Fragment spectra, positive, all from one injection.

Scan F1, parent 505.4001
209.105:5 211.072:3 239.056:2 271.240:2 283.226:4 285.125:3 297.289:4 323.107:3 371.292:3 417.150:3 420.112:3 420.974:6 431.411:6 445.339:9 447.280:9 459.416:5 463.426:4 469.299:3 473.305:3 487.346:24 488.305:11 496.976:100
Best ion formula, uncertain: C30H53N2O4+. This scan alone may not settle the call. Some main peaks are unassigned, so the spectrum may be mixed. tR 17.6 min.

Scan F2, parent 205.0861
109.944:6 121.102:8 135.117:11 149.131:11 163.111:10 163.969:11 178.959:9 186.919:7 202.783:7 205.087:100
Best ion formula, uncertain: C12H13O3+. This scan alone may not settle the call. tR 17.6 min.

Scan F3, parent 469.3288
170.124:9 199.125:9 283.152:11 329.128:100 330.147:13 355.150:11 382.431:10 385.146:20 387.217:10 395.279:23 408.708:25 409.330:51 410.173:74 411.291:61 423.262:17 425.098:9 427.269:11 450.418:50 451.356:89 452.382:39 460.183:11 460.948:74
Best ion formula, uncertain: C28H46NaO4+. This ion alone may not settle the call. tR 17.6 min.

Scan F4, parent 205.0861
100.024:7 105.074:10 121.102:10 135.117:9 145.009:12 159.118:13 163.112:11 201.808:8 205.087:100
Best ion formula, uncertain: C12H13O3+. This scan alone may not settle the call. tR 18.0 min.

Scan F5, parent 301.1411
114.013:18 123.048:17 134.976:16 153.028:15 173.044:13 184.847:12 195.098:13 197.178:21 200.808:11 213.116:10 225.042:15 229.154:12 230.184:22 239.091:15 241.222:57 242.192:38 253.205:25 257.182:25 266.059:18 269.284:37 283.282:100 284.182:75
Best ion formula, uncertain: C16H22NaO4+. This scan alone may not settle the call. Some main peaks are unassigned, so the spectrum may be mixed. tR 18.1 min.

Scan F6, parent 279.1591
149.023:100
C16H23O4+; most likely C16H22O4 as [M+H]+. No structure assigned. (p = 0.83). tR 18.2 min.
Candidates for C16H22O4 [M+H]+, with the chance of each: Diisobutyl phthalate, CC(C)COC(=O)c1ccccc1C(=O)OCC(C)C: 26% | Octyl hydrogen phthalate, CCCCCCCCOC(=O)c1ccccc1C(=O)O: 6% | Dibutyl phthalate, CCCCOC(=O)c1ccccc1C(=O)OCCCC: 6% | something else: 62%
Fragment ions: 149.023 C8H5O3+

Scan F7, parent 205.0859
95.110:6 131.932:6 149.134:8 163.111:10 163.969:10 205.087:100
Best ion formula, uncertain: C12H13O3+. This scan alone may not settle the call. tR 18.3 min.

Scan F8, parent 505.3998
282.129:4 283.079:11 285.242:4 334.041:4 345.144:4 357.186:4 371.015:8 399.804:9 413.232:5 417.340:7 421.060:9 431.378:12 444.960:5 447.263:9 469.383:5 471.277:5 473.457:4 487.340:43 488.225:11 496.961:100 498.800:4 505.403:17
Likely siloxane background ion. This scan alone may not settle the call. (p = 0.90). tR 18.4 min.

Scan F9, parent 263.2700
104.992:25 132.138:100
Best ion formula, uncertain: C14H35N2O2+. (p = 0.74). tR 18.4 min.
Fragment ions: 132.138 C7H18NO+

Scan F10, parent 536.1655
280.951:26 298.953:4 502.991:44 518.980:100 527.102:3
Likely siloxane background ion. This scan alone may not settle the call. (p = 0.93). tR 18.5 min.

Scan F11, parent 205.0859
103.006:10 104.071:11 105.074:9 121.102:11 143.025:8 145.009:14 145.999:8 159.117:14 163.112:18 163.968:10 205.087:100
Best ion formula, uncertain: C12H13O3+. This scan alone may not settle the call. tR 18.7 min.

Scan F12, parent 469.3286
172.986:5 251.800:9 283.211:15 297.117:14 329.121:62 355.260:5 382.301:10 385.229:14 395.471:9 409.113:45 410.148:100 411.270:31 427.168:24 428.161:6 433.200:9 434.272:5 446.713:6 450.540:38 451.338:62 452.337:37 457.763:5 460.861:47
Best ion formula, uncertain: C28H46NaO4+. This ion alone may not settle the call. Some main peaks are unassigned, so the spectrum may be mixed. tR 18.8 min.

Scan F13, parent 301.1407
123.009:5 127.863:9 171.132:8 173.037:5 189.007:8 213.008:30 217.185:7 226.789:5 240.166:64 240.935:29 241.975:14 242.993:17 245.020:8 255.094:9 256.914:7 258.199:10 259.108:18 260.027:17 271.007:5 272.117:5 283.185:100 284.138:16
Composition C16H22NaO4+; not identified further. This ion alone may not settle the call. Some main peaks are unassigned, so the spectrum may be mixed. tR 18.9 min.

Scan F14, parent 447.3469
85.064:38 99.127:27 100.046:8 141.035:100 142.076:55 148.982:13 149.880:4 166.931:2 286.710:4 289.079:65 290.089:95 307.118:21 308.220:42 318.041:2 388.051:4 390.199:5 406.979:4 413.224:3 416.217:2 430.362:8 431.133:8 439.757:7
Best ion formula, uncertain: C28H47O4+. Some main peaks are unassigned, so the spectrum may be mixed. tR 18.9 min.

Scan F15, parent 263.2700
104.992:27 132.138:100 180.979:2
Best ion formula, uncertain: C14H35N2O2+. This scan alone may not settle the call. (p = 0.66). tR 18.9 min.
Fragment ions: 132.138 C7H18NO+

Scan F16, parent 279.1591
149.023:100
C16H23O4+; most likely C16H22O4 as [M+H]+. No structure assigned. (p = 0.84). tR 19.2 min.
Candidates for C16H22O4 [M+H]+, with the chance of each: Dibutyl phthalate, CCCCOC(=O)c1ccccc1C(=O)OCCCC: 26% | Octyl hydrogen phthalate, CCCCCCCCOC(=O)c1ccccc1C(=O)O: 6% | Diisobutyl phthalate, CC(C)COC(=O)c1ccccc1C(=O)OCC(C)C: 6% | something else: 62%
Fragment ions: 149.023 C8H5O3+

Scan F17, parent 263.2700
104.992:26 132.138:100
Best ion formula, uncertain: C14H35N2O2+. This scan alone may not settle the call. (p = 0.69). tR 19.3 min.
Fragment ions: 132.138 C7H18NO+

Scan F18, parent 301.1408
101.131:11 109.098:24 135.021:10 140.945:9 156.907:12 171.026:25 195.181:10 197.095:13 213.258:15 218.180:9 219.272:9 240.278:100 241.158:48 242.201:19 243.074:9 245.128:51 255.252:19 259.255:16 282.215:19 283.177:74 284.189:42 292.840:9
Composition C16H22NaO4+; not identified further. This ion alone may not settle the call. Some main peaks are unassigned, so the spectrum may be mixed. tR 19.5 min.

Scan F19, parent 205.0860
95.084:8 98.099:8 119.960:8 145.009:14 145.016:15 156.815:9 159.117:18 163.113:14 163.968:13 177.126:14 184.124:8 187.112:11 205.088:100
Best ion formula, uncertain: C12H13O3+. This scan alone may not settle the call. tR 19.7 min.

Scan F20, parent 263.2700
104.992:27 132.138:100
Best ion formula, uncertain: C14H35N2O2+. This scan alone may not settle the call. (p = 0.70). tR 19.9 min.
Fragment ions: 132.138 C7H18NO+

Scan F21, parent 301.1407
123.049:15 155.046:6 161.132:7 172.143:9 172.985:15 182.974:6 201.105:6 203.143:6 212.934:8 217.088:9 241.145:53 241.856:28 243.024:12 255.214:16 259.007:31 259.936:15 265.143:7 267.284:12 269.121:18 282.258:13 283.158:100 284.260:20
Composition C16H22NaO4+; not identified further. This ion alone may not settle the call. Some main peaks are unassigned, so the spectrum may be mixed. tR 20.1 min.

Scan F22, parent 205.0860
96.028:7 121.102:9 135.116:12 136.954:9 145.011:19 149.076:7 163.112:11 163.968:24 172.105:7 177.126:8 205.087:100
Best ion formula, uncertain: C12H13O3+. This scan alone may not settle the call. tR 20.2 min.

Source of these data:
Acquired on: LTQ Velos ETD
Method: LC-MS/MS lipidomics, positive mode
Run type: blank
Data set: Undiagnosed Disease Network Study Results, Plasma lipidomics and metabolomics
